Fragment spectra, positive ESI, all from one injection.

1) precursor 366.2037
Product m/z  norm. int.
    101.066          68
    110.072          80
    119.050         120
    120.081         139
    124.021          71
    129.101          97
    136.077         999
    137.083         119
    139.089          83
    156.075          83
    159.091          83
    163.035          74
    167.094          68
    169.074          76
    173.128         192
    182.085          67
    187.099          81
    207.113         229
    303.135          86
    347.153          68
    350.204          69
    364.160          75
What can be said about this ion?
C18H28N3O5+; most likely C18H27N3O5 as [M+H]+. No structure assigned. Retention 188 s.

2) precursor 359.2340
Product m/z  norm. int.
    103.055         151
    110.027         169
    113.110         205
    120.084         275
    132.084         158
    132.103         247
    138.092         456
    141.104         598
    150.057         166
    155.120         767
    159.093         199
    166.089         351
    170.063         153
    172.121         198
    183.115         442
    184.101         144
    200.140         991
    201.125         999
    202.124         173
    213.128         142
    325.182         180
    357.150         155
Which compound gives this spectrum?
Fragments with one fitting formula: 138.092 C8H12NO+, 132.103 C6H14NO2+, 103.055 C8H7+. Retention 209 s.

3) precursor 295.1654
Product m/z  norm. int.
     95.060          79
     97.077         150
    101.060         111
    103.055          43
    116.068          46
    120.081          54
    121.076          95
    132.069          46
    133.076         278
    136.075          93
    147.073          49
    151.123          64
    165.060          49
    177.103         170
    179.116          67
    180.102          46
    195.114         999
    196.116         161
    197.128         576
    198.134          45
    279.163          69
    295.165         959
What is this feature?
The ion is C15H23N2O4+. This scan alone may not settle the call. Retention 156 s.
Peak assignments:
  m/z 95.060 C5H7N2+
  m/z 101.060 C5H9O2+
  m/z 103.055 C8H7+
  m/z 120.081 C8H10N+
  m/z 121.076 C7H9N2+
  m/z 133.076 C8H9N2+
  m/z 136.075 C8H10NO+
  m/z 151.123 C9H15N2+
  m/z 177.103 C10H13N2O+
  m/z 179.116 C10H15N2O+
  m/z 180.102 C10H14NO2+
  m/z 195.114 C10H15N2O2+
  m/z 197.128 C10H17N2O2+ loss of C5H6O2
  m/z 295.165 C15H23N2O4+ (precursor)

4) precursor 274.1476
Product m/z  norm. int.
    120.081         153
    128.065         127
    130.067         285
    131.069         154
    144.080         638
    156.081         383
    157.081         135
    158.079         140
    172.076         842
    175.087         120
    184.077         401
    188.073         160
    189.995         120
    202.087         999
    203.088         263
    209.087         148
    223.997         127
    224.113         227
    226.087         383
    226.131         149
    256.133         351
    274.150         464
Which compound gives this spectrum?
Unassigned. Retention 186 s.

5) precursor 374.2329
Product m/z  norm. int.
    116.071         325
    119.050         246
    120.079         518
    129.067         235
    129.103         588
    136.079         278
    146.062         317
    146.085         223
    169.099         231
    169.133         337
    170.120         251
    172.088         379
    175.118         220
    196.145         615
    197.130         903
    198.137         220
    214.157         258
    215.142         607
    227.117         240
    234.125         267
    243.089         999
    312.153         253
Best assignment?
Ion formula probably C22H32NO4+. Retention 199 s.
Peak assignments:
  m/z 116.071 C5H10NO2+
  m/z 119.050 C8H7O+
  m/z 120.079 C8H10N+
  m/z 169.099 C13H13+
  m/z 197.130 C15H17+
  m/z 214.157 C15H20N+
  m/z 215.142 C15H19O+

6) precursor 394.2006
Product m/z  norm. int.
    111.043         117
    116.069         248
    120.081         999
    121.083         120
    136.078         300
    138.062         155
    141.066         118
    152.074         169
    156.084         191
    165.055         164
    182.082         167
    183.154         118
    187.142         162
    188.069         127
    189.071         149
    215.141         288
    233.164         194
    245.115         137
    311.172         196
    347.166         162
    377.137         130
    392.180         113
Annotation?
C19H28N3O6+; most likely C19H27N3O6 as [M+H]+. No structure assigned. This scan alone may not settle the call. Retention 161 s.
Structure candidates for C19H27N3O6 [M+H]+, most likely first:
  0.05 Leu-Phe-Asp, CC(C)CC(N)C(=O)NC(Cc1ccccc1)C(=O)NC(CC(=O)O)C(=O)O
  0.03 Phe-Leu-Asp, CC(C)CC(NC(=O)C(N)Cc1ccccc1)C(=O)NC(CC(=O)O)C(=O)O
  0.03 Phe-Glu-Val, CC(C)C(NC(=O)C(CCC(=O)O)NC(=O)C(N)Cc1ccccc1)C(=O)O
  0.89 other
Peak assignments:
  m/z 111.043 C6H7O2+
  m/z 116.069 C5H10NO2+
  m/z 120.081 C8H10N+
  m/z 141.066 C6H9N2O2+
  m/z 165.055 C9H9O3+
  m/z 182.082 C9H12NO3+
  m/z 187.142 C9H19N2O2+
  m/z 188.069 C11H10NO2+
  m/z 189.071 C15H9+
  m/z 233.164 C14H21N2O+

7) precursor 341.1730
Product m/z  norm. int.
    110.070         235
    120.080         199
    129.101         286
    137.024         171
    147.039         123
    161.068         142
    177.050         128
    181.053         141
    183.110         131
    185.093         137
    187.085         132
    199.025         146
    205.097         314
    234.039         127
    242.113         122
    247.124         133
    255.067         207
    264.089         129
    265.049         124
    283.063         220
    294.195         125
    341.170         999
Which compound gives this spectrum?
Ion formula probably C16H25N2O6+. This scan alone may not settle the call. Retention 170 s.

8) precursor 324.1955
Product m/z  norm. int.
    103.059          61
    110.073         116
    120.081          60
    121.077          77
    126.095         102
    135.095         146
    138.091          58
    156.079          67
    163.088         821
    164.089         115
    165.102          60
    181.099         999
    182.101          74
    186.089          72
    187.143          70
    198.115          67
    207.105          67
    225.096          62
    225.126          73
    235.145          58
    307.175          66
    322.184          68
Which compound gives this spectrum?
Ion formula probably C21H26NO2+. Much of the strong signal is not assigned to this ion. Retention 205 s.

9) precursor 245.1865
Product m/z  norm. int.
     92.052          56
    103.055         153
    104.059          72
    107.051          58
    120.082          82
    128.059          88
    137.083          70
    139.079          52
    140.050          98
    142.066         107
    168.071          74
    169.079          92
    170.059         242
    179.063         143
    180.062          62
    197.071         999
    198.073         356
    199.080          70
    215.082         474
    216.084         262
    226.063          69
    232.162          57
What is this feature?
Ion formula probably C12H25N2O3+. This scan alone may not settle the call. Much of the strong signal is not assigned to this ion. Retention 165 s.

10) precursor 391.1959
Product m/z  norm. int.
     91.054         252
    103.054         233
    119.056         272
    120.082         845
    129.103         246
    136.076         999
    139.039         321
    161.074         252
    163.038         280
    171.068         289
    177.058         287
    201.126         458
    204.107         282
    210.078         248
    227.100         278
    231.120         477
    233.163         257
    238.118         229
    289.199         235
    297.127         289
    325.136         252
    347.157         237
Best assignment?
Fragments with one fitting formula: 129.103 C6H13N2O+, 91.054 C7H7+. Retention 150 s.

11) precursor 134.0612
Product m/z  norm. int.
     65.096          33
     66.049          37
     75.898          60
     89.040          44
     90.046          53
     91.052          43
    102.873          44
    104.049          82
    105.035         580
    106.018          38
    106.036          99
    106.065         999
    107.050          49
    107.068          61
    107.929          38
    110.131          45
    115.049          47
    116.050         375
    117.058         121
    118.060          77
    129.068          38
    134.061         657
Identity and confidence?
C8H8NO+; most likely C8H7NO as [M+H]+. No structure assigned. Likely class: Indoles and derivatives. This scan alone may not settle the call. Retention 180 s.
Structure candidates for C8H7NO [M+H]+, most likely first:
  0.15 2-Oxindole, O=C1Cc2ccccc2N1
  0.03 3-hydroxyindole, Oc1c[nH]c2ccccc12
  0.82 other
Peak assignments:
  m/z 104.049 C7H6N+ loss of CH2O
  m/z 106.065 C7H8N+ loss of CO
  m/z 107.050 C7H7O+ loss of HCN
  m/z 116.050 C8H6N+ loss of H2O
  m/z 134.061 C8H8NO+ (precursor)

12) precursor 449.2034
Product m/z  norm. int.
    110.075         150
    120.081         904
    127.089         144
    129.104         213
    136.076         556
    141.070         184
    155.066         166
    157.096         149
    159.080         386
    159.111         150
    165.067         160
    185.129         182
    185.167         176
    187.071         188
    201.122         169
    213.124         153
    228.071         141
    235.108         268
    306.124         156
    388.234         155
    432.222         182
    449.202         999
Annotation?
Fragments with one fitting formula: 141.070 C11H9+, 136.076 C8H10NO+, 120.081 C8H10N+. Retention 197 s.

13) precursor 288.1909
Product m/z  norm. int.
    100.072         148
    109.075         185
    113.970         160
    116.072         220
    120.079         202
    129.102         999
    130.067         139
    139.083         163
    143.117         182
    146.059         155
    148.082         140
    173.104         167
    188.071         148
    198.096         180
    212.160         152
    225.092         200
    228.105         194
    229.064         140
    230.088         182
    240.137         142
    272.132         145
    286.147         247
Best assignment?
The ion is C13H26N3O4+. This scan alone may not settle the call. Much of the strong signal is not assigned to this ion. Retention 152 s.

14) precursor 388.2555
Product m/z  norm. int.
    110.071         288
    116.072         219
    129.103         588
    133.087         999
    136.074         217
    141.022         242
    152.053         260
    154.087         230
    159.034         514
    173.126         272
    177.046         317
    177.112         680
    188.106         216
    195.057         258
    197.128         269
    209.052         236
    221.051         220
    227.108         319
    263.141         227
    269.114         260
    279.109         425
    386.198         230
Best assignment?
Ion formula probably C16H38NO9+. This scan alone may not settle the call. Much of the strong signal is not assigned to this ion. Retention 189 s.

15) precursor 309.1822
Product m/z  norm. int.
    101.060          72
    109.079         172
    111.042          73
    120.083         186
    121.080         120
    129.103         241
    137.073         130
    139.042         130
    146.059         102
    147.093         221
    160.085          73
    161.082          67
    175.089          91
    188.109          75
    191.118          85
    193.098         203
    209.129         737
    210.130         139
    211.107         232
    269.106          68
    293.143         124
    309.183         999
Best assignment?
Ion formula probably C16H25N2O4+. This scan alone may not settle the call. Retention 182 s.
Peak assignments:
  m/z 101.060 C5H9O2+
  m/z 129.103 C6H13N2O+
  m/z 146.059 C9H8NO+
  m/z 161.082 C7H13O4+
  m/z 191.118 C11H15N2O+
  m/z 209.129 C11H17N2O2+
  m/z 211.107 C10H15N2O3+ loss of C6H10O
  m/z 309.183 C16H25N2O4+ (precursor)

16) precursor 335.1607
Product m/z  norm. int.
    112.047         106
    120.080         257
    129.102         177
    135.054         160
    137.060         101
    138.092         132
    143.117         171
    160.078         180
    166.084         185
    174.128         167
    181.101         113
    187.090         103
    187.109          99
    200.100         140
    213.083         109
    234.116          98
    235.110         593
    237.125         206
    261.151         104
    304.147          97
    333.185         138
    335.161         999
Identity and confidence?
Ion formula probably C17H23N2O5+. This scan alone may not settle the call. Retention 189 s.

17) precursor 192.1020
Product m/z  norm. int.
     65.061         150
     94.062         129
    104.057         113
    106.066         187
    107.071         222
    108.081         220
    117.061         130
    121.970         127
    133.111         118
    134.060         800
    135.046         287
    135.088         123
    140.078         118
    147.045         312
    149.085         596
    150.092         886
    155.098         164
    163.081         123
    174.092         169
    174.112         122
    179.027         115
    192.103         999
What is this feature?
Losses from the precursor: H2O to 174.092, C2H2O to 150.092, C2H7N to 147.045. Fragments with one fitting formula: 150.092 C9H12NO+, 108.081 C7H10N+. Retention 153 s.

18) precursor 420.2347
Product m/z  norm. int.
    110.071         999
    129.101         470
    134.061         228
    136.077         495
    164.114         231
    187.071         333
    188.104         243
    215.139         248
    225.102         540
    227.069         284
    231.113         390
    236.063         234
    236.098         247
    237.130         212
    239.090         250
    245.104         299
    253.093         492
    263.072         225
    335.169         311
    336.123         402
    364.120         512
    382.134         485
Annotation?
Fragments with one fitting formula: 136.077 C8H10NO+. Retention 171 s.

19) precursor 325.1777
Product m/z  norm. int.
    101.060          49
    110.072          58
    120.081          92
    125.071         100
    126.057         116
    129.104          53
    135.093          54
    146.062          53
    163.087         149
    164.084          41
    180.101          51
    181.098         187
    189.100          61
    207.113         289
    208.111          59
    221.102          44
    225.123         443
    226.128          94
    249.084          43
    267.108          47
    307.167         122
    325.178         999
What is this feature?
Ion formula probably C16H25N2O5+. This scan alone may not settle the call. Retention 184 s.
Peak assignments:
  m/z 101.060 C5H9O2+
  m/z 120.081 C8H10N+
  m/z 125.071 C6H9N2O+
  m/z 135.093 C8H11N2+
  m/z 163.087 C9H11N2O+
  m/z 180.101 C10H14NO2+
  m/z 189.100 C11H13N2O+
  m/z 207.113 C11H15N2O2+
  m/z 208.111 C15H14N+
  m/z 225.123 C11H17N2O3+
  m/z 325.178 C16H25N2O5+ (precursor)

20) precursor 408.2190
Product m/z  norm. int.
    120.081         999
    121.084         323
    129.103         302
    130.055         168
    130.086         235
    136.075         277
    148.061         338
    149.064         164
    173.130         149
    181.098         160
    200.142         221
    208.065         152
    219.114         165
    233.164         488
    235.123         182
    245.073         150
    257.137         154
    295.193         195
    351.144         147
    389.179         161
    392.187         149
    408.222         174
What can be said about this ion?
Fragments with one fitting formula: 129.103 C6H13N2O+, 120.081 C8H10N+. Retention 169 s.

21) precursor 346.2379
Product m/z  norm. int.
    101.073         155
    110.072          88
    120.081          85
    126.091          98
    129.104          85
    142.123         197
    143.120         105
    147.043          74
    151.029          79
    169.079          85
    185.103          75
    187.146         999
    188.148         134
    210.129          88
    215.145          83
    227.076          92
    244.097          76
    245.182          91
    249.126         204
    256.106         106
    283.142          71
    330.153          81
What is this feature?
Ion formula probably C21H32NO3+. Retention 208 s.
Peak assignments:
  m/z 120.081 C8H10N+
  m/z 126.091 C7H12NO+
  m/z 142.123 C8H16NO+
  m/z 147.043 C9H7O2+
  m/z 187.146 C14H19+

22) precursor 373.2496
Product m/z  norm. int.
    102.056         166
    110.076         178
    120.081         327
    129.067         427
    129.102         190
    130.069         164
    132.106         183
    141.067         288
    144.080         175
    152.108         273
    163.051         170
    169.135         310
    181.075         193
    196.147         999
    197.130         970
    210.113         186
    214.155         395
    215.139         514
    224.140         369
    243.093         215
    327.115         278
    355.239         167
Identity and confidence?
Losses from the precursor: H2O to 355.239. Fragments with one fitting formula: 152.108 C9H14NO+, 120.081 C8H10N+, 102.056 C4H8NO2+. Formula candidates: C22H33N2O3+ 0.27. Retention 206 s.

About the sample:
The study covers: Homo sapiens, Rattus norvegicus
Instrument: maXis
Preparation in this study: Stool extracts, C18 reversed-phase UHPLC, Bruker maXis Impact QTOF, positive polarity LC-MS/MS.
Material: stool
Method: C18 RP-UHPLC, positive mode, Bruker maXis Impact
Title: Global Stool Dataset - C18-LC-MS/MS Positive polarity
